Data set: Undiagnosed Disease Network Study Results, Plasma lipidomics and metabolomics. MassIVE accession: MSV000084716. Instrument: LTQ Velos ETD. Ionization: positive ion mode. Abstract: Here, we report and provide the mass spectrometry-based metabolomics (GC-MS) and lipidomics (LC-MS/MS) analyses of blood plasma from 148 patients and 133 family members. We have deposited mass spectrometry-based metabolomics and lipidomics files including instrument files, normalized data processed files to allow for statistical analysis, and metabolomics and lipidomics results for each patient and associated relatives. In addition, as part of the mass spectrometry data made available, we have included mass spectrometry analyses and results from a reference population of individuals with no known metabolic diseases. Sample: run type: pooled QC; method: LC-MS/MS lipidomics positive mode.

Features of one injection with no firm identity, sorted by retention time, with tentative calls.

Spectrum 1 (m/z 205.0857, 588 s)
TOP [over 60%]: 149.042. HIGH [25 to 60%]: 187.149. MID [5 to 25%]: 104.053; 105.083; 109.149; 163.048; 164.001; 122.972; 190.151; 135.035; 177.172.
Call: Best ion formula, uncertain: C12H13O3+. This scan alone may not settle the call. Much of the strong signal is not assigned to this ion.

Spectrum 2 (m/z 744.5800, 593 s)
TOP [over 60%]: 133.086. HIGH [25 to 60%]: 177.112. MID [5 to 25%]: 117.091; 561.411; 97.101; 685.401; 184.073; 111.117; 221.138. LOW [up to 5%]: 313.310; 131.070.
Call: [M+NH4]+ of C38H78O12; a weak lead is CCCCCCCCCCCCCCCCOCCOCCOCCOCCOCCOCCOCCOCCOCCOCCOCCO or something close to it. Likely class: Organooxygen compounds.
Candidates for C38H78O12 [M+NH4]+, with the chance of each: CCCCCCCCCCCCCCCCOCCOCCOCCOCCOCCOCCOCCOCCOCCOCCOCCO, p=62% | other, p=38%
Annotated peaks: 313.310 C20H41O2+ | 221.138 C10H21O5+ | 177.112 C8H17O4+ | 133.086 C6H13O3+ | 131.070 C6H11O3+ | 117.091 C6H13O2+ | 111.117 C8H15+ | 97.101 C7H13+

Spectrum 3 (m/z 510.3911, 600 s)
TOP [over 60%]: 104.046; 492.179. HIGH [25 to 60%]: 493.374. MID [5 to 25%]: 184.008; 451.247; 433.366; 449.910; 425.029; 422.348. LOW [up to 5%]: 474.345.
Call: Best ion formula, uncertain: C26H57NO6P+.

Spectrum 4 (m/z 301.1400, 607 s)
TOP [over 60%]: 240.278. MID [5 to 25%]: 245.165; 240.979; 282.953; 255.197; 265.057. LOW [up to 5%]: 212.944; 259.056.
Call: Best ion formula, uncertain: C16H22NaO4+. This scan alone may not settle the call.

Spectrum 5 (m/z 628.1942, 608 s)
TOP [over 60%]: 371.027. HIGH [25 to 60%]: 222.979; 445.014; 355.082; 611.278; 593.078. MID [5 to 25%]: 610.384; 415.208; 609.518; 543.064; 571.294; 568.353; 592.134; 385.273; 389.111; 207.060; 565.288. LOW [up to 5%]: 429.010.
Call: Reads as siloxane background ion. This scan alone may not settle the call.

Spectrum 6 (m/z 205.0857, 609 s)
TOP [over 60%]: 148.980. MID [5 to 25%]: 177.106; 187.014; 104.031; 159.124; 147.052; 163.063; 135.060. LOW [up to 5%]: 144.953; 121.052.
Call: Best ion formula, uncertain: C12H13O3+. This scan alone may not settle the call. Much of the strong signal is not assigned to this ion.

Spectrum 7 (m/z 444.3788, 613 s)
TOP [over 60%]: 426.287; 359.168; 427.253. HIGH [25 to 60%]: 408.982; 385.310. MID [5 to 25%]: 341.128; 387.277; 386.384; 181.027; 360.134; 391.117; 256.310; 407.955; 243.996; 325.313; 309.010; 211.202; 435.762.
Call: Reads as siloxane background ion. This scan alone may not settle the call.

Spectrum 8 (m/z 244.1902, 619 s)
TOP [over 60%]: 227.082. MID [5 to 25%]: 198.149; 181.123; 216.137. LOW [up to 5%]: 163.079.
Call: Best ion formula, uncertain: C13H26NO3+. This scan alone may not settle the call. Much of the strong signal is not assigned to this ion.
